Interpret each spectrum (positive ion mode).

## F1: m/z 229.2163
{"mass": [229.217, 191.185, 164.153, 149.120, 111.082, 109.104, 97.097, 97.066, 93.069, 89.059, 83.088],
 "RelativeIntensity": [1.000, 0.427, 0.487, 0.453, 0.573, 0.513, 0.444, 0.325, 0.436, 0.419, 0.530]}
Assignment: [M+H]+ of C14H28O2; a weak lead is Myristic acid, CCCCCCCCCCCCCC(=O)O or something close to it. RT 7.3 min.

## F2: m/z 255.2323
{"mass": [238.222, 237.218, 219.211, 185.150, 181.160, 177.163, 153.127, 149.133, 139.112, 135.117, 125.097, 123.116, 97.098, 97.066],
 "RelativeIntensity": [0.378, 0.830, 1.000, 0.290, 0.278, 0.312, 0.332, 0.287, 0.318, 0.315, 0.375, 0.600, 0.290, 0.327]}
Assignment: Composition C16H31O2+; not identified further. RT 7.4 min.

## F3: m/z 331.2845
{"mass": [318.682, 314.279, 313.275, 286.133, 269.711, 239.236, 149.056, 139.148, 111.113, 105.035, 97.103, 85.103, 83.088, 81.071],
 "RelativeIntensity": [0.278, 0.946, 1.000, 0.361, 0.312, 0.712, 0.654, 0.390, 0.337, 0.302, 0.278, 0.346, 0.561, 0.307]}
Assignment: Composition C19H39O4+; not identified further. Some main peaks are unassigned, so the spectrum may be mixed. RT 7.4 min.

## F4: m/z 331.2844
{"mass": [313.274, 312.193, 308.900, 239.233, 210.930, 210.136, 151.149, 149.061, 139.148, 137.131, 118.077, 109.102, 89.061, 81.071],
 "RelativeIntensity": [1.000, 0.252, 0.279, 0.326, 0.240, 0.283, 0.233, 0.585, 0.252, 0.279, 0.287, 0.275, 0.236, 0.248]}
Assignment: Ion formula probably C19H39O4+. RT 7.4 min.

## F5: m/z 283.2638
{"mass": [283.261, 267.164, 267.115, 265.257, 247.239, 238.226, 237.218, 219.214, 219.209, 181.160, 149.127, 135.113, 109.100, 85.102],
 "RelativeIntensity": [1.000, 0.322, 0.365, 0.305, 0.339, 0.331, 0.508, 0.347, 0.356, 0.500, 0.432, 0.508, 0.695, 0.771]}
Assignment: Ion formula probably C18H35O2+. RT 7.4 min.

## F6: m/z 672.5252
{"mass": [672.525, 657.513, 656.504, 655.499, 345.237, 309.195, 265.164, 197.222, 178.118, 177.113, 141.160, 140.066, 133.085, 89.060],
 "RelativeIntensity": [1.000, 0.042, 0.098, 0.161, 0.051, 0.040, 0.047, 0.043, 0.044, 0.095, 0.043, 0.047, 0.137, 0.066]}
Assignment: Ion formula probably C34H74NO11+. RT 7.5 min.

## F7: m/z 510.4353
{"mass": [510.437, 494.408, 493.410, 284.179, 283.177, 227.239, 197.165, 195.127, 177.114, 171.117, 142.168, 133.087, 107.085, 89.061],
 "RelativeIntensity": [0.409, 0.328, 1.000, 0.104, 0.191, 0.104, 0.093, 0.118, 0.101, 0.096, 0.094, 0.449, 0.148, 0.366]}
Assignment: Ion formula probably C27H60NO7+. This ion alone may not settle the call. (p = 0.58). RT 7.9 min.
Annotated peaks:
- m/z 107.085 C8H11+
- m/z 171.117 C13H15+
- m/z 283.177 C12H27O7+
- m/z 493.410 C27H57O7+ loss of NH3
- m/z 494.408 C26H56NO7+ loss of CH4
- m/z 510.437 C27H60NO7+ (precursor)

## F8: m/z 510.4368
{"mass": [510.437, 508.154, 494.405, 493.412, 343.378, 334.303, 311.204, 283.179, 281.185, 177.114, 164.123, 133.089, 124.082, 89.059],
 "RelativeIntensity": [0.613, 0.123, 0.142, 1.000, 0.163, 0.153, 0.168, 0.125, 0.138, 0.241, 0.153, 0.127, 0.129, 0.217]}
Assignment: Composition C27H60NO7+; not identified further. A better scan would help confirm this. (p = 0.98). RT 8.0 min.
Annotated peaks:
- m/z 311.204 C14H31O7+
- m/z 493.412 C27H57O7+ loss of NH3
- m/z 494.405 C26H56NO7+ loss of CH4
- m/z 510.437 C27H60NO7+ (precursor)

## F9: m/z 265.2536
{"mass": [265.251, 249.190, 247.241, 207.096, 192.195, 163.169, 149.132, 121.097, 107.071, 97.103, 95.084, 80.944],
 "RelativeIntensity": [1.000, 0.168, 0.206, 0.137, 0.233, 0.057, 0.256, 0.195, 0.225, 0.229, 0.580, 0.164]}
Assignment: Ion formula probably C18H33O+. RT 8.0 min.

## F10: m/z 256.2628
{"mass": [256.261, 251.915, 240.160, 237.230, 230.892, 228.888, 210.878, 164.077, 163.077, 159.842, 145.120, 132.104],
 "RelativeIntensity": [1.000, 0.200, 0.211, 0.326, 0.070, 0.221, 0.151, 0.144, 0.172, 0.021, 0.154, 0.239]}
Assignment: Ion formula probably C16H34NO+. A better scan would help confirm this. Some main peaks are unassigned, so the spectrum may be mixed. RT 8.1 min.

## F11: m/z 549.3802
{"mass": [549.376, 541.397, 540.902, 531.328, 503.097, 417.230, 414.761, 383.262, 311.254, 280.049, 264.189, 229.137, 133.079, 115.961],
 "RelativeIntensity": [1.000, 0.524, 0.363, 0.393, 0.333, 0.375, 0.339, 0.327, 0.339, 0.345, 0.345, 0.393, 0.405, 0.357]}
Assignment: Ion formula probably C30H54NaO7+. This ion alone may not settle the call. Some main peaks are unassigned, so the spectrum may be mixed. RT 8.6 min.

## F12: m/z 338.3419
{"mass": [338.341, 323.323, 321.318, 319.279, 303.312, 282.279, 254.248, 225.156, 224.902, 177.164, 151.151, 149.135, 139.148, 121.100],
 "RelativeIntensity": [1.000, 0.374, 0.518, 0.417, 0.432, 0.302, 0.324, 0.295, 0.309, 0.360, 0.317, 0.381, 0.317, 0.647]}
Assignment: Ion formula probably C22H44NO+. RT 8.6 min.

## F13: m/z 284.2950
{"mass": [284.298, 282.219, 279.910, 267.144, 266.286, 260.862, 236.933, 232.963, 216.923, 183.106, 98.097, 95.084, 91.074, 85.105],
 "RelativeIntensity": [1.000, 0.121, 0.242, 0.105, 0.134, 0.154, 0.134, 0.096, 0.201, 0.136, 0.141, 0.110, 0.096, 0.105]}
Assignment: Small ions: 98.097 C6H12N+. No formula scored well. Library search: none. RT 8.8 min.

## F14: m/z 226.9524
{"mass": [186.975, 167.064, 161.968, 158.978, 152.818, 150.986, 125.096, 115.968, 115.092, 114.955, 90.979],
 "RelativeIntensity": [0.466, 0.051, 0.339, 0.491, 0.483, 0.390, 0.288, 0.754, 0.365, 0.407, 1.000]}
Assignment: Reads as inorganic or metal-containing ion. A better scan would help confirm this. (p = 0.78). RT 8.8 min.

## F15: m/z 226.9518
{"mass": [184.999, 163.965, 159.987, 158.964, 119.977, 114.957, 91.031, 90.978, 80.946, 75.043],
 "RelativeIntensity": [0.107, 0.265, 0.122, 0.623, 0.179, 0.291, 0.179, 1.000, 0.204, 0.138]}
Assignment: Reads as inorganic or metal-containing ion. (p = 0.80). RT 9.0 min.

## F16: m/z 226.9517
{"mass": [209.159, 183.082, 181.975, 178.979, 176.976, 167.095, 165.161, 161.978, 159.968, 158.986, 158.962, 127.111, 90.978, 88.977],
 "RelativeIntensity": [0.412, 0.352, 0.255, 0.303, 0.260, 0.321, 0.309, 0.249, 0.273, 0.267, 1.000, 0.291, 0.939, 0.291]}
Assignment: Reads as inorganic or metal-containing ion. A better scan would help confirm this. (p = 0.78). RT 9.1 min.

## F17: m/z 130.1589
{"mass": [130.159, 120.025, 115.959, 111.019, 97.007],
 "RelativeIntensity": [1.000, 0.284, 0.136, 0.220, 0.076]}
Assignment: Ion formula probably C8H20N+. RT 9.1 min.

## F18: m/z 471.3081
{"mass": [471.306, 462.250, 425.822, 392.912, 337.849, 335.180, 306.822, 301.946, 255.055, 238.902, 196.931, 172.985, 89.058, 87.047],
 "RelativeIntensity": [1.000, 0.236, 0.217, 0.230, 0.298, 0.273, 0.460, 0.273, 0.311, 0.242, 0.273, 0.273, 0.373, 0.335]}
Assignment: Ion formula probably C27H44NaO5+. This ion alone may not settle the call. Some main peaks are unassigned, so the spectrum may be mixed. RT 9.1 min.

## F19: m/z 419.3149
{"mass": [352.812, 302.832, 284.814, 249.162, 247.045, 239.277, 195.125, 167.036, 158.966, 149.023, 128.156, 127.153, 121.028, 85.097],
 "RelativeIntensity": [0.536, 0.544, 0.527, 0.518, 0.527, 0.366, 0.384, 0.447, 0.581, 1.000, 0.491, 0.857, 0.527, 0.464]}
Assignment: Ion formula probably C26H43O4+. Some main peaks are unassigned, so the spectrum may be mixed. RT 9.1 min.

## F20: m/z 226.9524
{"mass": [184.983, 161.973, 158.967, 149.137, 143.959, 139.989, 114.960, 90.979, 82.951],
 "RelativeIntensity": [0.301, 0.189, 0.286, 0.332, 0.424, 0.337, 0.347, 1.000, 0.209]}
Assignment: Reads as inorganic or metal-containing ion. A better scan would help confirm this. (p = 0.78). RT 9.2 min.

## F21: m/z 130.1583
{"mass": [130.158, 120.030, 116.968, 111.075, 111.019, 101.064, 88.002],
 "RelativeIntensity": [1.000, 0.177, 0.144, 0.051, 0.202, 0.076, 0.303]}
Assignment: Ion formula probably C8H20N+. RT 9.2 min.

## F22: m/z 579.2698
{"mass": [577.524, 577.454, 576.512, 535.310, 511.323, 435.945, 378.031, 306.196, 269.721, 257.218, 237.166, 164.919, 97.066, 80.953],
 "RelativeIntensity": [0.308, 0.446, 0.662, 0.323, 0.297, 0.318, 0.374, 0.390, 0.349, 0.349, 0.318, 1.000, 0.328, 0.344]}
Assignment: Small ions: 97.066 C6H9O+. No formula scored well. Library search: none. RT 9.3 min.

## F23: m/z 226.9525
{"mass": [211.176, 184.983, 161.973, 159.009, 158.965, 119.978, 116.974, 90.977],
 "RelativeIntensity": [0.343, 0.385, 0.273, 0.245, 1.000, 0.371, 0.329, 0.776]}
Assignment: Likely salt cluster ion: C3H3O6Na4+. A better scan would help confirm this. (p = 0.95). RT 9.4 min.

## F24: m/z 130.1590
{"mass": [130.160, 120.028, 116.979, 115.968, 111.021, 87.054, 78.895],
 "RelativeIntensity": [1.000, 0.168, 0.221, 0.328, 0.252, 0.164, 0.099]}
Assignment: Composition C8H20N+; not identified further. A better scan would help confirm this. RT 9.4 min.

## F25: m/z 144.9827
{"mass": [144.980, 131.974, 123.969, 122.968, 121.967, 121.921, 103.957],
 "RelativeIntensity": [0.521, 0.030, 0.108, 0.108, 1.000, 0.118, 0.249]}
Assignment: Reads as inorganic or metal-containing ion. (p = 0.80). RT 9.5 min.

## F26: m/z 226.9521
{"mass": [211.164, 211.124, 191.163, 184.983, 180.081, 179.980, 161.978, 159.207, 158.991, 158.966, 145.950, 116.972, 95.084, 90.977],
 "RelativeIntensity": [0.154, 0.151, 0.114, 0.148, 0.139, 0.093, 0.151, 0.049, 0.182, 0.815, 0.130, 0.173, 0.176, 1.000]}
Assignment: Likely salt cluster ion: C3HO4F3Na3+. A better scan would help confirm this. (p = 0.95). RT 9.5 min.

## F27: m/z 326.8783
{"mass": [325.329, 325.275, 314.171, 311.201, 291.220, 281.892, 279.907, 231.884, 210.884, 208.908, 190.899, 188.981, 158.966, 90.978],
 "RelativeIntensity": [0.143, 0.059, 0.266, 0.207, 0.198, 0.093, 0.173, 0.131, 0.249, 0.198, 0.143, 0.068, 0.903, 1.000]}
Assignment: Reads as inorganic or metal-containing ion. (p = 0.80). RT 9.6 min.

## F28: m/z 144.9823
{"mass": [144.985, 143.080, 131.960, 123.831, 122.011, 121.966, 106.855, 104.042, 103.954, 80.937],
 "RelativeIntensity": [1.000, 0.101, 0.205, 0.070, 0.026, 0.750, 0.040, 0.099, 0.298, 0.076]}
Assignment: Reads as inorganic or metal-containing ion. (p = 0.80). RT 9.6 min.

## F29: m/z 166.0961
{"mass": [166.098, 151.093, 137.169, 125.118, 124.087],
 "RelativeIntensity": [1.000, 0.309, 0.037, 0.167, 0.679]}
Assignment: Ion C8H12N3O+, likely [M+H]+ of C8H11N3O; structure open. A better scan would help confirm this. (p = 0.76). RT 9.7 min.
Candidates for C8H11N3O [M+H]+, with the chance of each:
- N-(2,4-diaminophenyl)acetamide, CC(=O)Nc1ccc(N)cc1N, p=0.05
- CC(=O)Nc1nc(N)ccc1C (in silico), p=0.03
- CC(=O)Nc1ccc(C)c(N)n1 (in silico), p=0.03
- none of these, p=0.89
Annotated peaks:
- m/z 124.087 C6H10N3+ loss of C2H2O
- m/z 166.098 C8H12N3O+ (precursor)

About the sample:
Sample origin: Homo sapiens
Mass spectrometer: maXis
Time: week 9
Treatment: personal products resumed
Method: C18 positive ESI, maXis Q-TOF
Material: skin swab, Face
Clinical group: healthy
Title: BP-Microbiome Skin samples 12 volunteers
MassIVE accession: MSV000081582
